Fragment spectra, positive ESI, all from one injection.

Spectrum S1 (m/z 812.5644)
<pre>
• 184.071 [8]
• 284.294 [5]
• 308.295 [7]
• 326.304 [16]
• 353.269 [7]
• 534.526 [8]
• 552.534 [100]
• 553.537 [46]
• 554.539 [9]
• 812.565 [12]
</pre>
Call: Likely formula C41H82NO12P ([M+H]+, ion C41H83NO12P+). Confidence 0.84. RT = 8.9 min.
Fragment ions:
812.565 C41H83NO12P+ (precursor)
552.534 C35H70NO3+
534.526 C35H68NO2+
353.269 C21H37O4+
326.304 C20H40NO2+
308.295 C20H38NO+
284.294 C18H38NO+

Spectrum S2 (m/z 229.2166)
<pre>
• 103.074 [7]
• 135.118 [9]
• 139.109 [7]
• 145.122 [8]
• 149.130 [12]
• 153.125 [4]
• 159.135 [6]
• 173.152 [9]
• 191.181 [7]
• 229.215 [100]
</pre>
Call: Likely formula C14H28O2 ([M+H]+, ion C14H29O2+). RT = 8.9 min

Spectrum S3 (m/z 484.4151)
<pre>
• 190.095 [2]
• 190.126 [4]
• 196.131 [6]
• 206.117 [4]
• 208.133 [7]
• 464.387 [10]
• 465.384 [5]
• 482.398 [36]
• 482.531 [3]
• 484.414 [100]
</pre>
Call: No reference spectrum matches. Ranked ion formulas (unconfirmed): C32H54NO2+, score 0.79. If right, neutral C32H53NO2, [M+H]+. Assuming C32H54NO2+: fragments: 208.133 C12H18NO2+, 206.117 C12H16NO2+. RT = 9.0 min

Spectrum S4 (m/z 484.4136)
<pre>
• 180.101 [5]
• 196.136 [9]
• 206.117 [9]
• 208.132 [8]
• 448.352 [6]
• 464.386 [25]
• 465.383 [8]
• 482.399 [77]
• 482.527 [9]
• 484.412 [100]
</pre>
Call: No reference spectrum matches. Ranked ion formulas (unconfirmed): C32H54NO2+, score 0.69. If right, neutral C32H53NO2, [M+H]+. Assuming C32H54NO2+: main product ions: 208.132 C12H18NO2+, 206.117 C12H16NO2+, 180.101 C10H14NO2+. RT = 9.0 min

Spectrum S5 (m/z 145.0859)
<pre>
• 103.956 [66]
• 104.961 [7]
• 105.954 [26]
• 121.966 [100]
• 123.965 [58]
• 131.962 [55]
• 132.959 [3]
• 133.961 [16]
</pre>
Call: Tentative composition C7H13O3+. Much of the strong signal is not assigned to this ion. RT = 9.1 min

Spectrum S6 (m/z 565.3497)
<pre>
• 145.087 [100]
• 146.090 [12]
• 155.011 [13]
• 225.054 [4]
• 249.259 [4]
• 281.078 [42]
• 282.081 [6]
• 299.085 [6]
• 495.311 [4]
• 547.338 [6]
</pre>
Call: Likely formula C28H53O9P ([M+H]+, ion C28H54O9P+). Class: Glycerophospholipids. Confidence 0.97. RT = 9.1 min.
Fragment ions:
547.338 C28H52O8P+ (loss of H2O)
281.078 C10H18O7P+
225.054 C14H9O3+
155.011 C3H8O5P+
145.087 C7H13O3+

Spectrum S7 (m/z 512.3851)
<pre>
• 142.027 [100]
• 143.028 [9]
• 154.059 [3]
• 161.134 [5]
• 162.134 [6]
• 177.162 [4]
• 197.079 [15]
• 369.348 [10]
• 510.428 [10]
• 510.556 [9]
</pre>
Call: Tentative composition C29H55NO4P+. This scan alone may not settle the call. Confidence 0.75. RT = 9.1 min

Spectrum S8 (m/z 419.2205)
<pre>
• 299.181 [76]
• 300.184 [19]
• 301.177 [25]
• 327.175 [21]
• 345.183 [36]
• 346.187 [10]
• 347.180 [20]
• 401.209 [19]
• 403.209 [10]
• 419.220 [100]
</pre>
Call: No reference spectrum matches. No formula scored well. Mass differences fit H2O to 401.209. RT = 9.3 min

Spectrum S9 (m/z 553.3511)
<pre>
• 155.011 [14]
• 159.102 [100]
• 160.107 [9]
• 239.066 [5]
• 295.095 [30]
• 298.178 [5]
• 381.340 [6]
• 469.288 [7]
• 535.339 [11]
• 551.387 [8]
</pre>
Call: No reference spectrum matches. No formula scored well. Mass differences fit H2O to 535.339. By mass alone: 159.102 C8H15O3+. RT = 9.3 min

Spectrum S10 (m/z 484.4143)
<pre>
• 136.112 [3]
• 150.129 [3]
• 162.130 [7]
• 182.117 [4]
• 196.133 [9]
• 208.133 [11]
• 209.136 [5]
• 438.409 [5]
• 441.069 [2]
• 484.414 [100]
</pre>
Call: Tentative composition C32H54NO2+. Confidence 0.53. RT = 9.5 min.
Fragment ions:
484.414 C32H54NO2+ (precursor)
438.409 C31H52N+ (loss of CH2O2)
208.133 C12H18NO2+
196.133 C11H18NO2+
182.117 C10H16NO2+
136.112 C9H14N+

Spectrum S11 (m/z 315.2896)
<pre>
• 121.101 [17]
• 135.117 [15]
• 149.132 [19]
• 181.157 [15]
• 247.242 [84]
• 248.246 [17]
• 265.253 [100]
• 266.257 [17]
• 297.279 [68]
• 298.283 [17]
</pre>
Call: [M+H]+ of C19H38O3; a weak lead is methyl 11-hydroxyoctadecanoate, CCCCCCCC(O)CCCCCCCCCC(=O)OC or something close to it. Confidence 0.53. RT = 9.5 min.
Possible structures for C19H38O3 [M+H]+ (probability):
methyl 10-hydroxyoctadecanoate, CCCCCCCCC(O)CCCCCCCCC(=O)OC (15%)
methyl 11-hydroxyoctadecanoate, CCCCCCCC(O)CCCCCCCCCC(=O)OC (11%)
Methyl 12-hydroxyoctadecanoate, CCCCCCC(O)CCCCCCCCCCC(=O)OC (9%)
methyl 13-hydroxyoctadecanoate, CCCCCC(O)CCCCCCCCCCCC(=O)OC (9%)
methyl (9R)-9-hydroxyoctadecanoate, CCCCCCCCCC(O)CCCCCCCC(=O)OC (9%)
none of these (47%)
Fragment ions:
297.279 C19H37O2+ (loss of H2O)
265.253 C18H33O+ (loss of CH6O2)
247.242 C18H31+ (loss of CH8O3)
149.132 C11H17+
135.117 C10H15+
121.101 C9H13+

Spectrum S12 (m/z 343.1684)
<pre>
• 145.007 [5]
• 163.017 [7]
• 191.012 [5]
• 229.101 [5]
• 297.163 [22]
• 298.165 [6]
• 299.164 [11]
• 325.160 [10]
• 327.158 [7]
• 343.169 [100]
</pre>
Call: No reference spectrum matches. No formula scored well. Mass differences fit CH2O2 to 297.163. RT = 9.6 min

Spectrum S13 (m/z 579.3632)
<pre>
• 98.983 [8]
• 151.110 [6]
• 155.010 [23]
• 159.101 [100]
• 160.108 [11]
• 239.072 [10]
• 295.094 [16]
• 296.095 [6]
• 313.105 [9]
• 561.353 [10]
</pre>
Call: Tentative composition C29H56O9P+. RT = 9.6 min.
Fragment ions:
561.353 C29H54O8P+ (loss of H2O)
295.094 C11H20O7P+
159.101 C8H15O3+
155.010 C3H8O5P+

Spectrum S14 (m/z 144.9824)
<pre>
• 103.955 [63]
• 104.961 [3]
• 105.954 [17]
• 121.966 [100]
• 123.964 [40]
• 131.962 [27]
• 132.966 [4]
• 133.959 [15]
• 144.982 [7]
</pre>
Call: Likely inorganic or metal-containing ion. Confidence 0.80. RT = 9.6 min

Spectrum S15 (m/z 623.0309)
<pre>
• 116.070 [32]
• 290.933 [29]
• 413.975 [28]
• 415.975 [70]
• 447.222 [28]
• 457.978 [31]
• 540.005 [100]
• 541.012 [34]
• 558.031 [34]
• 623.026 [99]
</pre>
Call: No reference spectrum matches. No formula scored well. By mass alone: 116.070 C5H10NO2+. RT = 9.6 min

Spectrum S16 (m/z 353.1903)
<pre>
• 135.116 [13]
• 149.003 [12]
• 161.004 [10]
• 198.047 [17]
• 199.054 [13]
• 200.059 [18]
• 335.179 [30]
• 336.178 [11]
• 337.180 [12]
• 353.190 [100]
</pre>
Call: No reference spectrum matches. No formula scored well. Mass differences fit H2O to 335.179. By mass alone: 135.116 C10H15+. RT = 9.7 min

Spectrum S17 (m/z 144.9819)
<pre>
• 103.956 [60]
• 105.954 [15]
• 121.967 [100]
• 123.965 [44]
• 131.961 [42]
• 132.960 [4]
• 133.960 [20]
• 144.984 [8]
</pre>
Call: Likely inorganic or metal-containing ion. Confidence 0.80. RT = 9.7 min

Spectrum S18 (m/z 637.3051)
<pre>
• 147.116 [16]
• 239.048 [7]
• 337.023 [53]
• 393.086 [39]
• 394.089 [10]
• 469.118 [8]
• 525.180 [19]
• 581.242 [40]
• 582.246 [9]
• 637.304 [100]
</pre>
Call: Tentative composition C33H51O8P2+. Confidence 0.58. RT = 9.8 min.
Possible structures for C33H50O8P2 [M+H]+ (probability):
CC(C)(C)c1ccc(OP2(=O)OCC3(CO2)COP(=O)(Oc2ccc(C(C)(C)C)cc2C(C)(C)C)OC3)c(C(C)(C)C)c1 (47%)
none of these (53%)
Fragment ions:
637.304 C33H51O8P2+ (precursor)
581.242 C29H43O8P2+ (loss of C4H8)
525.180 C25H35O8P2+
469.118 C21H27O8P2+
393.086 C15H23O8P2+
337.023 C11H15O8P2+
147.116 C11H15+

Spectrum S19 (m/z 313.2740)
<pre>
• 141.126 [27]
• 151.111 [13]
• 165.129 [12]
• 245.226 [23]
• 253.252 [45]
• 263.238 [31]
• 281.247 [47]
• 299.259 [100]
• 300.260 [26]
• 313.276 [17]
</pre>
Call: Likely formula C19H36O3 ([M+H]+, ion C19H37O3+). This scan alone may not settle the call. Confidence 0.83. RT = 9.8 min.
Fragment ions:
313.276 C19H37O3+ (precursor)
299.259 C18H35O3+ (loss of CH2)
281.247 C18H33O2+ (loss of CH4O)
263.238 C18H31O+ (loss of CH6O2)
253.252 C17H33O+ (loss of C2H4O2)
245.226 C18H29+ (loss of CH8O3)

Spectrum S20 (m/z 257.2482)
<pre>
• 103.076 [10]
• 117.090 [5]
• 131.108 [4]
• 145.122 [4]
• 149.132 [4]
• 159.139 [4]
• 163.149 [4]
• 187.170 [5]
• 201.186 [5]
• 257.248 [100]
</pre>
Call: Tentative composition C16H33O2+. RT = 9.9 min

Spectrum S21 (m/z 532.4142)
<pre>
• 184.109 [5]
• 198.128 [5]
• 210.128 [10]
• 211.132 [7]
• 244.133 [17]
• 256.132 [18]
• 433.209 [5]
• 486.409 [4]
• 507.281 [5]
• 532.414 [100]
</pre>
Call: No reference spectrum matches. No formula scored well. Mass differences fit CH2O2 to 486.409. RT = 10.1 min

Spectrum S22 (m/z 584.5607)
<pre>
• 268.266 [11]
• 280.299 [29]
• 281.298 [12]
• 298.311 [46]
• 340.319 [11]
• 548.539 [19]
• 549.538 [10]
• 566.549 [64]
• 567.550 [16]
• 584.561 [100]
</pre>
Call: Likely formula C36H73NO4 ([M+H]+, ion C36H74NO4+). Confidence 0.80. RT = 10.2 min.
Fragment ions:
584.561 C36H74NO4+ (precursor)
566.549 C36H72NO3+ (loss of H2O)
548.539 C36H70NO2+ (loss of 2 H2O)
340.319 C21H42NO2+
298.311 C19H40NO+
280.299 C19H38N+

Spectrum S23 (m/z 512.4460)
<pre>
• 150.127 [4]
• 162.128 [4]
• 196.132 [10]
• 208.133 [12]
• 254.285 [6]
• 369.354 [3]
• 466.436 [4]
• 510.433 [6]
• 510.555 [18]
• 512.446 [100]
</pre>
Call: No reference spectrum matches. No formula scored well. By mass alone: 162.128 C11H16N+, 150.127 C10H16N+. RT = 10.2 min

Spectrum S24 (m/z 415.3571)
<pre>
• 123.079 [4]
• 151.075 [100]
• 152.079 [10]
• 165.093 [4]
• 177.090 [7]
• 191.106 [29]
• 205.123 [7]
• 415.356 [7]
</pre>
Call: Tentative composition C28H47O2+. This scan alone may not settle the call. Confidence 0.75. RT = 10.3 min.
Possible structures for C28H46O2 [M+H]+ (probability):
CC(C)=CCCC(C)CCCC(C)CCCC1(C)CCc2cc(O)c(C)c(C)c2O1 (8%)
CC(=CCCC(C)CCCC1(C)CCc2cc(O)c(C)c(C)c2O1)CCCC(C)C (7%)
CC(=CCCC1(C)CCc2cc(O)c(C)c(C)c2O1)CCCC(C)CCCC(C)C (7%)
CC(=CCCC(C)CCCC1(C)CCc2c(C)c(O)cc(C)c2O1)CCCC(C)C (4%)
CC(=CCC1=C(C)C(=O)C(C)=CC1=O)CCCC(C)CCCC(C)CCCC(C)C (3%)
none of these (71%)
Fragment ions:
415.356 C28H47O2+ (precursor)
191.106 C12H15O2+
177.090 C11H13O2+
151.075 C9H11O2+
123.079 C8H11O+

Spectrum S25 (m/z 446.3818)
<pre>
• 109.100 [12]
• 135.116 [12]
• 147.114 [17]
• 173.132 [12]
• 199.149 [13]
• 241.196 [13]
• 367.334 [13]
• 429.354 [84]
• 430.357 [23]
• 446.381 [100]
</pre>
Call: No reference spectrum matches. Ranked ion formulas (unconfirmed): C29H52NS+, score 0.38. Mass differences fit NH3 to 429.354. By mass alone: 173.132 C13H17+. RT = 10.3 min

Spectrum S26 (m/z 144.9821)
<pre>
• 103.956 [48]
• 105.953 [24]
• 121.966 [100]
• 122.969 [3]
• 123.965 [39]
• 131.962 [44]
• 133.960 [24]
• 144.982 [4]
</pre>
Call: Likely inorganic or metal-containing ion. Confidence 0.80. RT = 10.3 min

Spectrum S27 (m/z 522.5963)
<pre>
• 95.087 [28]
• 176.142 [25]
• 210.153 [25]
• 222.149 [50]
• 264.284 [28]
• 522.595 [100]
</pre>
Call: Tentative composition C36H76N+. RT = 10.4 min

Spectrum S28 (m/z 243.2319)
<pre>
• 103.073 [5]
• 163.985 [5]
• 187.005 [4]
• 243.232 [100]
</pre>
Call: Tentative composition C15H31O2+. RT = 10.5 min

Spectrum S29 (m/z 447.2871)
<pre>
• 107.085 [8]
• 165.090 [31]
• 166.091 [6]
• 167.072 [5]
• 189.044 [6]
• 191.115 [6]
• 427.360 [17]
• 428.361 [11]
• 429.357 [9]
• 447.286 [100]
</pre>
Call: Tentative composition C28H40NaO3+. This scan alone may not settle the call. RT = 10.7 min

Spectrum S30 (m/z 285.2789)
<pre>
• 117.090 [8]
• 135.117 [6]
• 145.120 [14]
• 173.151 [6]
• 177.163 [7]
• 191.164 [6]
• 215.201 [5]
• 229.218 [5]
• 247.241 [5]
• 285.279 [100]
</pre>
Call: Likely formula C18H36O2 ([M+H]+, ion C18H37O2+). RT = 10.9 min

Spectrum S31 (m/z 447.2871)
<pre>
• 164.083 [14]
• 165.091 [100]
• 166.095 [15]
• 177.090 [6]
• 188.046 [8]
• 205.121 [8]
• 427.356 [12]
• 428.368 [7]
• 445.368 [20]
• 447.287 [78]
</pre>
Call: Tentative composition C28H40NaO3+. Confidence 0.71. RT = 10.9 min.
Fragment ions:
447.287 C28H40NaO3+ (precursor)
177.090 C11H13O2+
165.091 C10H13O2+
164.083 C10H12O2+•

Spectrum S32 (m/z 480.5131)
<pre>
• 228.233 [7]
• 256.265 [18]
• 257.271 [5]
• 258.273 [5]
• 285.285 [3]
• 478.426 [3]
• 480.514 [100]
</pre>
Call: [M+H]+ of C32H65NO; a weak lead is N-hexadecylhexadecanamide, CCCCCCCCCCCCCCCCNC(=O)CCCCCCCCCCCCCCC or something close to it. Confidence 0.51. RT = 11.1 min.
Possible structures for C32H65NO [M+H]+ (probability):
N-octadecyltetradecanamide, CCCCCCCCCCCCCCCCCCNC(=O)CCCCCCCCCCCCC (30%)
N-hexadecylhexadecanamide, CCCCCCCCCCCCCCCCNC(=O)CCCCCCCCCCCCCCC (19%)
N-tetradecyloctadecanamide, CCCCCCCCCCCCCCCCCC(=O)NCCCCCCCCCCCCCC (7%)
none of these (44%)
Fragment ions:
480.514 C32H66NO+ (precursor)
256.265 C16H34NO+
228.233 C14H30NO+

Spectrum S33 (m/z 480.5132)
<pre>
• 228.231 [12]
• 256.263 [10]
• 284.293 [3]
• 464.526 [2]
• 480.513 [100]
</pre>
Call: Likely formula C32H65NO ([M+H]+, ion C32H66NO+). Confidence 0.98. RT = 11.2 min.
Possible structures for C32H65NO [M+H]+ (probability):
N-octadecyltetradecanamide, CCCCCCCCCCCCCCCCCCNC(=O)CCCCCCCCCCCCC (28%)
N-hexadecylhexadecanamide, CCCCCCCCCCCCCCCCNC(=O)CCCCCCCCCCCCCCC (24%)
N-tetradecyloctadecanamide, CCCCCCCCCCCCCCCCCC(=O)NCCCCCCCCCCCCCC (7%)
none of these (41%)
Fragment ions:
480.513 C32H66NO+ (precursor)
284.293 C18H38NO+
256.263 C16H34NO+
228.231 C14H30NO+

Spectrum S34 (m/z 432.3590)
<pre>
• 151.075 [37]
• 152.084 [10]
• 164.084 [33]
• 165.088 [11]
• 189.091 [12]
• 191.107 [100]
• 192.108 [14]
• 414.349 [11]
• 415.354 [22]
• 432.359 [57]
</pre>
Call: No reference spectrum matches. Ranked ion formulas (unconfirmed): C26H46N3O2+, score 0.86. If right, neutral C26H45N3O2, [M+H]+. Assuming C26H46N3O2+: fragments: 414.349 C26H44N3O+, 191.107 C12H15O2+, 189.091 C12H13O2+, 151.075 C9H11O2+. Mass differences fit H2O to 414.349. RT = 11.3 min

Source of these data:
Organism: Homo sapiens
Acquired on: maXis
Study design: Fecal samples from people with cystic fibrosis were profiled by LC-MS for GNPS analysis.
Material: feces
Clinical group: cystic fibrosis
Title: CF Fecal study
Keywords: cystic fibrosis, fecal
